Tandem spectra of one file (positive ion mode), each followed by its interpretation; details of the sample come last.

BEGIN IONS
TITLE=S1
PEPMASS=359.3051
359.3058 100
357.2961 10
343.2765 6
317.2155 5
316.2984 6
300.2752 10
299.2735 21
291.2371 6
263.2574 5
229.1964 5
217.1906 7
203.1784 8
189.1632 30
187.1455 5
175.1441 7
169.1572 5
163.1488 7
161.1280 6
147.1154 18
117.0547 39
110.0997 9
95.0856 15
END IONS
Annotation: Best ion formula, uncertain: C23H39N2O+. A better scan would help confirm this. Elutes at 6.8 min.

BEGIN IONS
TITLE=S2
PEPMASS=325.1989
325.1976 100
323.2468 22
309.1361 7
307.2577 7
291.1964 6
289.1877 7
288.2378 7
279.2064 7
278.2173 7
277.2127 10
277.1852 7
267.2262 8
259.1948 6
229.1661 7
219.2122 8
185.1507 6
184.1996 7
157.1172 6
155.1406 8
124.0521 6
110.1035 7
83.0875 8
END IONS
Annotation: Ion formula C16H30NaO5+; adduct and structure open. Another ion of the same compound would help confirm this. Elutes at 6.8 min.

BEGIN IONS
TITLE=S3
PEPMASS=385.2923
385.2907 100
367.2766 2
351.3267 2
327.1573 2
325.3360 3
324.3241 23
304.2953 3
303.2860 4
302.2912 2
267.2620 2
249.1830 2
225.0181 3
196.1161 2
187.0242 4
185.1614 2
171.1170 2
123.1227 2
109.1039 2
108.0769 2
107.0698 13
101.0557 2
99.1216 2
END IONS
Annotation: Ion formula C20H42NaO5+; adduct and structure open. Another ion of the same compound would help confirm this. Elutes at 6.8 min.

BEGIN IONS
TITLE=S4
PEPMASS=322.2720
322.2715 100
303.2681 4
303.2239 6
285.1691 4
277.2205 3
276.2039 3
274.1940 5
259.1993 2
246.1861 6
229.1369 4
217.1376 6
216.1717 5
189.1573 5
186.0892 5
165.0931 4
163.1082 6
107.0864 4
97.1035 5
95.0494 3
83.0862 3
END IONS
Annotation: Best ion formula, uncertain: C20H36NO2+. A better scan would help confirm this. Elutes at 6.8 min.

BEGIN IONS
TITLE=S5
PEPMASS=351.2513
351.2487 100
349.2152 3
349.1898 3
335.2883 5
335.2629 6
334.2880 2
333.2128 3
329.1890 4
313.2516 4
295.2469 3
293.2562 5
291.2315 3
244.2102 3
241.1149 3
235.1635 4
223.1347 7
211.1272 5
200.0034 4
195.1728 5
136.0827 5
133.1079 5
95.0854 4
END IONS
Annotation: Ion formula C19H36NaO4+; adduct and structure open. Another ion of the same compound would help confirm this. Elutes at 6.8 min.

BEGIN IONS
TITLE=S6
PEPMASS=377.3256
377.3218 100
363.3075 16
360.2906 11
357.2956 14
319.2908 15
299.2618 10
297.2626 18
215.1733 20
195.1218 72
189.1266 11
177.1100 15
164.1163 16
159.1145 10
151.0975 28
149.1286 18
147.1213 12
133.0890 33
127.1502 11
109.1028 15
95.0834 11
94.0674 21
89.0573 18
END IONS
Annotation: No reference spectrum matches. No confident formula. Elutes at 6.7 min.

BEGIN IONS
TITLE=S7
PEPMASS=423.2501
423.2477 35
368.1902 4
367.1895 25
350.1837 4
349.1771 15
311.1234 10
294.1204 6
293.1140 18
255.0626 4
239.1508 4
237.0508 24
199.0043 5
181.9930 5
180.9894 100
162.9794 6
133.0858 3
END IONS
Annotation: Likely dibutyl 2-dibutoxyphosphorylbutanedioate, CCCCOC(=O)CC(C(=O)OCCCC)P(=O)(OCCCC)OCCCC (C20H39O7P, [M+H]+). Confidence 0.76. Elutes at 6.8 min.
Candidates for C20H39O7P [M+H]+, with the chance of each: dibutyl 2-dibutoxyphosphorylbutanedioate, CCCCOC(=O)CC(C(=O)OCCCC)P(=O)(OCCCC)OCCCC (76%); none of these (24%)
Peaks: m/z 423.2477 C20H40O7P+ precursor; m/z 367.1895 C16H32O7P+ (loss of C4H8); m/z 349.1771 C16H30O6P+ (loss of C4H10O); m/z 311.1234 C12H24O7P+; m/z 293.1140 C12H22O6P+; m/z 237.0508 C8H14O6P+; m/z 180.9894 C4H6O6P+; m/z 162.9794 C4H4O5P+

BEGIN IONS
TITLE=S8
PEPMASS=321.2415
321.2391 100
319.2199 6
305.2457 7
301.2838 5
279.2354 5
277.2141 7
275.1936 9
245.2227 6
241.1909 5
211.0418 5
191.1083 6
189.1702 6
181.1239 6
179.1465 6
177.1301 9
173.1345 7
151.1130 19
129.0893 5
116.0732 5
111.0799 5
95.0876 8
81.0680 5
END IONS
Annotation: Best ion formula, uncertain: C20H33O3+. A better scan would help confirm this. Elutes at 6.8 min.

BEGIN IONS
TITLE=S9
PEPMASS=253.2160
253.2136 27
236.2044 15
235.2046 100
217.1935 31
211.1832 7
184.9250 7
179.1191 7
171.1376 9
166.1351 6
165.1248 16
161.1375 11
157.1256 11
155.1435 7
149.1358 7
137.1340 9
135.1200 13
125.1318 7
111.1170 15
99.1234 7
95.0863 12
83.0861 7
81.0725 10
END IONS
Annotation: Ion C16H29O2+, likely [M+H]+ of C16H28O2; structure open. Confidence 0.73. Elutes at 6.8 min.
Candidates for C16H28O2 [M+H]+, with the chance of each: CC12CCC3C(C)(C)C(O)CCC3(C)C1CCO2 (6%); 3,4-Dihydroxydihydgaroaroiuran, CC1(C)CC23CC1CCC2(C)CCC(O)C3(C)O (5%); none of these (89%)
Peaks: m/z 253.2136 C16H29O2+ precursor; m/z 235.2046 C16H27O+ (loss of H2O); m/z 217.1935 C16H25+ (loss of 2 H2O); m/z 171.1376 C10H19O2+ (loss of C6H10); m/z 155.1435 C10H19O+ (loss of C6H10O); m/z 125.1318 C9H17+; m/z 111.1170 C8H15+; m/z 95.0863 C7H11+; m/z 83.0861 C6H11+

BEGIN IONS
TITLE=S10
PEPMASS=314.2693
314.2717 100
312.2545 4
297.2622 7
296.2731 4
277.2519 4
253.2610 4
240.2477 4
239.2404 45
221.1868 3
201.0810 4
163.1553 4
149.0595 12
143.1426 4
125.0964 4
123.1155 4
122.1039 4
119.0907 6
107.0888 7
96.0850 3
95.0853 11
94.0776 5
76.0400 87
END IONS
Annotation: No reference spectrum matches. No confident formula. Low-mass fragments fit 95.0853 C7H11+, 76.0400 C2H6NO2+. Elutes at 6.8 min.

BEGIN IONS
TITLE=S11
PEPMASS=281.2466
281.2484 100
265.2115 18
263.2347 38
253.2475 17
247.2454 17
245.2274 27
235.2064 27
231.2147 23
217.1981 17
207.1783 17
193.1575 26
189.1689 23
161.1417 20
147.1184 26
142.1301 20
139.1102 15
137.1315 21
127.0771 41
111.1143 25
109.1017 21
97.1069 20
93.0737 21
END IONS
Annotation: Ion formula C18H33O2+; adduct and structure open. Some main peaks are unassigned, so the spectrum may be mixed. Elutes at 6.8 min.

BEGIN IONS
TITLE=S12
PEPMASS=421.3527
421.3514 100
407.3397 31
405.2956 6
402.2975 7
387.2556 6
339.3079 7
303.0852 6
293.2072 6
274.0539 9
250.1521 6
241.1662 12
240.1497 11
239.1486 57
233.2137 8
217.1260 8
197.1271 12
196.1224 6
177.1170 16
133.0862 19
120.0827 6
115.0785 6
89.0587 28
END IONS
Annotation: Ion formula C23H49O6+; adduct and structure open. A better scan would help confirm this. Elutes at 6.7 min.

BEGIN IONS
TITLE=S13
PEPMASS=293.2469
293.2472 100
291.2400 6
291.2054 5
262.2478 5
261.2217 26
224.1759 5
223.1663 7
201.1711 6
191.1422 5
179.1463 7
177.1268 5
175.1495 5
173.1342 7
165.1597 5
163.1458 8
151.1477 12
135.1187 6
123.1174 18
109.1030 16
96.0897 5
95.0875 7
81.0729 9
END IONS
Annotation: A weak lead: FA 18:3 methyl ester, C19H32O2, [M+H]+. Elutes at 6.8 min.

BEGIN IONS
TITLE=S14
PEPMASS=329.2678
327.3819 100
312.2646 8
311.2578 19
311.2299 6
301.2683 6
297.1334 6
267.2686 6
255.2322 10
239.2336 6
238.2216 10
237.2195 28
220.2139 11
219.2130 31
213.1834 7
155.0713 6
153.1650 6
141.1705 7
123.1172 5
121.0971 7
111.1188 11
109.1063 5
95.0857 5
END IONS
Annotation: Best ion formula, uncertain: C19H37O4+. Some main peaks are unassigned, so the spectrum may be mixed. Elutes at 6.8 min.

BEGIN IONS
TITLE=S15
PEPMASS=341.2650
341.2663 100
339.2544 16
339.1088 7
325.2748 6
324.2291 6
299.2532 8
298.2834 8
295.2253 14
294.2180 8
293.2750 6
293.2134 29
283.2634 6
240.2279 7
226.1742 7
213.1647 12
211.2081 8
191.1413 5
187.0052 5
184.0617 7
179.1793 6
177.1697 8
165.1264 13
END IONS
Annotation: Best ion formula, uncertain: C20H37O4+. A better scan would help confirm this. Elutes at 6.8 min.

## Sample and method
Species: Homo sapiens
MS platform: maXis
Preparation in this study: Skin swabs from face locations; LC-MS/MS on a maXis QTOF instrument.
Time: day 1, 4 hours after first use
Material: facial skin swab
Treatment: Colgate facial cleanser
Dataset: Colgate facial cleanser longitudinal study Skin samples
